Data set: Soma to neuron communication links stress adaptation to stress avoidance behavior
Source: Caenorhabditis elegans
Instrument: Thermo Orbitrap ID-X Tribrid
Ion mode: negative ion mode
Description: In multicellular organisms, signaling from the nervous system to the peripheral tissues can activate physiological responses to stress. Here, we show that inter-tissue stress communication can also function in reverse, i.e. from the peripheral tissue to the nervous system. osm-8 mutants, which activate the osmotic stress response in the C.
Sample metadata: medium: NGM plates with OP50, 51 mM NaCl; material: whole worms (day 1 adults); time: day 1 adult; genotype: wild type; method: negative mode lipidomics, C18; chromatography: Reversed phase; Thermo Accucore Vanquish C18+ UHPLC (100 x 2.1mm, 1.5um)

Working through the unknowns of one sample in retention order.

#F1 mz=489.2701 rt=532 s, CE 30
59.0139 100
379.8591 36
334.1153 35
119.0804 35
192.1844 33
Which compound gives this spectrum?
Ion formula probably C24H41O10-. A better scan would help confirm this. Much of the strong signal is not assigned to this ion. The spectrum may be mixed.

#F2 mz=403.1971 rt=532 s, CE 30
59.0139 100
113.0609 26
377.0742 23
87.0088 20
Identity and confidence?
Ion formula probably C19H31O9-. The spectrum may be mixed.
Peaks: m/z 113.0609 C6H9O2- | m/z 87.0088 C3H3O3- | m/z 59.0139 C2H3O2-

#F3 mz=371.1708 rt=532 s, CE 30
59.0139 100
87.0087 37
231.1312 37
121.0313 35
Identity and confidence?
Ion formula probably C18H27O8-. The spectrum may be mixed.
Peaks: m/z 87.0087 C3H3O3- | m/z 59.0139 C2H3O2-

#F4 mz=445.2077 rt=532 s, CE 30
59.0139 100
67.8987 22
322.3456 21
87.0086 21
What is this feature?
Ion formula probably C21H33O10-. This ion alone may not settle the call. The spectrum may be mixed.
Peaks: m/z 87.0086 C3H3O3- | m/z 59.0139 C2H3O2-

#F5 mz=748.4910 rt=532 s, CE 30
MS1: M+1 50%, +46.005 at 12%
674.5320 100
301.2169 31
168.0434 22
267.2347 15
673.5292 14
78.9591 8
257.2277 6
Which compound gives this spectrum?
Ion formula C42H71NO8P-; adduct and structure open. Much of the strong signal is not assigned to this ion.

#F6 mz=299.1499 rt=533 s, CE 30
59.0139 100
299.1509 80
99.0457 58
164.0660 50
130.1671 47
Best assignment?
Ion formula probably C15H23O6-. The spectrum may be mixed.
Peaks: m/z 299.1509 C15H23O6- precursor | m/z 99.0457 C5H7O2- | m/z 59.0139 C2H3O2-

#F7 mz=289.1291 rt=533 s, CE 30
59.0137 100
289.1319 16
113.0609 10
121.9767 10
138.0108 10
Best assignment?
Ion formula probably C13H21O7-. The spectrum may be mixed.
Peaks: m/z 289.1319 C13H21O7- precursor | m/z 113.0609 C6H9O2- (loss of C7H12O5) | m/z 59.0137 C2H3O2-

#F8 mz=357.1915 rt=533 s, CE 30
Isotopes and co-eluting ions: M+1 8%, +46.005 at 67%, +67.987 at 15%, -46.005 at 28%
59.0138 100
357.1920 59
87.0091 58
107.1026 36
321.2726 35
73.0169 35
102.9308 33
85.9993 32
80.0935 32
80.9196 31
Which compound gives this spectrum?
Ion formula C18H29O7-; adduct and structure open. A better scan would help confirm this. Much of the strong signal is not assigned to this ion.

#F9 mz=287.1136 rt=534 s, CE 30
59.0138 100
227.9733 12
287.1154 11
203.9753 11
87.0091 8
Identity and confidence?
Ion formula probably C13H19O7-. The spectrum may be mixed.
Peaks: m/z 287.1154 C13H19O7- precursor | m/z 87.0091 C3H3O3- | m/z 59.0138 C2H3O2-

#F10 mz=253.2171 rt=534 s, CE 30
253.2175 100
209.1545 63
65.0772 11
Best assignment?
Ion formula C16H29O2-; adduct and structure open. A better scan would help confirm this. The spectrum may be mixed.
Peaks: m/z 253.2175 C16H29O2- precursor | m/z 209.1545 C13H21O2- (loss of C3H8)

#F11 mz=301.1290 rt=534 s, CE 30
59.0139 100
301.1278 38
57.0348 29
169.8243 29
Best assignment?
Ion formula probably C14H21O7-. The spectrum may be mixed.
Peaks: m/z 301.1278 C14H21O7- precursor | m/z 59.0139 C2H3O2- | m/z 57.0348 C3H5O-

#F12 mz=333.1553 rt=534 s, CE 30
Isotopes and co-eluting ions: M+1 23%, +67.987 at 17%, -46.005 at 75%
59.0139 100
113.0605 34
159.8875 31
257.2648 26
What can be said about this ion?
Ion formula C15H25O8-; adduct and structure open. A better scan would help confirm this.
Peaks: m/z 113.0605 C6H9O2- | m/z 59.0139 C2H3O2-

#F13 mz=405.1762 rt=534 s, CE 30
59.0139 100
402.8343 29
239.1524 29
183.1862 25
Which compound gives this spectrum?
Ion formula probably C18H29O10-. The spectrum may be mixed.
Peaks: m/z 59.0139 C2H3O2-

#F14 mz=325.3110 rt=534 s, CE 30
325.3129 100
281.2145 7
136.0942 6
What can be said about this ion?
Ion formula C21H41O2-; adduct and structure open. A better scan would help confirm this. The spectrum may be mixed.

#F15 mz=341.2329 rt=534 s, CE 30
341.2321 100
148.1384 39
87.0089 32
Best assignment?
Ion formula C19H33O5-; adduct and structure open. A better scan would help confirm this. The spectrum may be mixed.

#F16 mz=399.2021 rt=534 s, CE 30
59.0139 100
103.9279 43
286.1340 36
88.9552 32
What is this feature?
Ion formula probably C20H31O8-. Much of the strong signal is not assigned to this ion. The spectrum may be mixed.

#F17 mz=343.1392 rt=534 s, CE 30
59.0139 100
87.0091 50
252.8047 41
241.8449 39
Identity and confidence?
Ion formula probably C16H23O8-. The spectrum may be mixed.
Peaks: m/z 87.0091 C3H3O3- | m/z 59.0139 C2H3O2-

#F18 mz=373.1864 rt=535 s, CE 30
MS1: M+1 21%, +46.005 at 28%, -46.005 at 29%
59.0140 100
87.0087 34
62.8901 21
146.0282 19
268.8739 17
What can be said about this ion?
Ion formula probably C18H29O8-.
Peaks: m/z 87.0087 C3H3O3- | m/z 59.0140 C2H3O2-

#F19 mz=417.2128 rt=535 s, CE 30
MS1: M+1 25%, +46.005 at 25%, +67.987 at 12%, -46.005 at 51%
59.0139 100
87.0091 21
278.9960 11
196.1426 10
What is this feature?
Ion formula C20H33O9-; adduct and structure open. A better scan would help confirm this.
Peaks: m/z 87.0091 C3H3O3- | m/z 59.0139 C2H3O2-

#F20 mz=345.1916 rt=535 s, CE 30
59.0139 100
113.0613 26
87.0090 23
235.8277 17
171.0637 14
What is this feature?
Ion formula probably C17H29O7-. The spectrum may be mixed.
Peaks: m/z 113.0613 C6H9O2- | m/z 87.0090 C3H3O3- | m/z 59.0139 C2H3O2-

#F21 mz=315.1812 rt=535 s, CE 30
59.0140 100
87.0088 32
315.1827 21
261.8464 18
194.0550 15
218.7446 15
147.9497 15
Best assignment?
Ion formula probably C16H27O6-. The spectrum may be mixed.
Peaks: m/z 315.1827 C16H27O6- precursor | m/z 87.0088 C3H3O3- | m/z 59.0140 C2H3O2-

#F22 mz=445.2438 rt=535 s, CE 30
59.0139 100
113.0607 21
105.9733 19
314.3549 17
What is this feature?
Ion formula probably C22H37O9-. The spectrum may be mixed.
Peaks: m/z 113.0607 C6H9O2- | m/z 59.0139 C2H3O2-

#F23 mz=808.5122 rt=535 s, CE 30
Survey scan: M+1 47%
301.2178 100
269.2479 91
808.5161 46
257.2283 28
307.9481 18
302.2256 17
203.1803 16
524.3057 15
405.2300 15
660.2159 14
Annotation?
Probably PE 38:6, C43H74NO8P, as [M+HCOO]-.
Peaks: m/z 808.5161 C44H75NO10P- precursor | m/z 405.2300 C26H31NO3-• | m/z 301.2178 C20H29O2- | m/z 269.2479 C17H33O2- | m/z 257.2283 C19H29- | m/z 203.1803 C15H23-

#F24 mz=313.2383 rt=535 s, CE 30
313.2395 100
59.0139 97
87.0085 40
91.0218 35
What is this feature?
Ion formula probably C18H33O4-. The spectrum may be mixed.
Peaks: m/z 313.2395 C18H33O4- precursor | m/z 87.0085 C3H3O3- | m/z 59.0139 C2H3O2-

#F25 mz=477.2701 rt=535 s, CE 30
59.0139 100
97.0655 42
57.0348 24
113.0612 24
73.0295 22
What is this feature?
Ion formula probably C23H41O10-. This ion alone may not settle the call. The spectrum may be mixed.
Peaks: m/z 113.0612 C6H9O2- | m/z 97.0655 C6H9O- | m/z 73.0295 C3H5O2- | m/z 59.0139 C2H3O2- | m/z 57.0348 C3H5O-

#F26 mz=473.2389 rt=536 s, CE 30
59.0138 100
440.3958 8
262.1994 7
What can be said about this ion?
Ion formula probably C23H37O10-. This ion alone may not settle the call. The spectrum may be mixed.
Peaks: m/z 59.0138 C2H3O2-

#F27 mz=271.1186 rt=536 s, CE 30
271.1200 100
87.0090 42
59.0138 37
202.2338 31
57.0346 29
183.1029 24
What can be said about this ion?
Ion formula probably C13H19O6-. The spectrum may be mixed.
Peaks: m/z 271.1200 C13H19O6- precursor | m/z 183.1029 C10H15O3- (loss of C3H4O3) | m/z 87.0090 C3H3O3- (loss of C10H16O3) | m/z 59.0138 C2H3O2- | m/z 57.0346 C3H5O-

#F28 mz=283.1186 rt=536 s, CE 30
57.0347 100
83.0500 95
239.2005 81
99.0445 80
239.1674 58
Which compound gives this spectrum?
Ion formula C14H19O6-; adduct and structure open. A better scan would help confirm this. The spectrum may be mixed.
Peaks: m/z 99.0445 C5H7O2- (loss of C9H12O4) | m/z 83.0500 C5H7O- | m/z 57.0347 C3H5O-

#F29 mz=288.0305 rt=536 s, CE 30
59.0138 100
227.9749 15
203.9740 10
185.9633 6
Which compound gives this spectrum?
Ranked ion formulas (unconfirmed): C11H12Cl2N3O2- 0.47. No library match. The spectrum may be mixed.
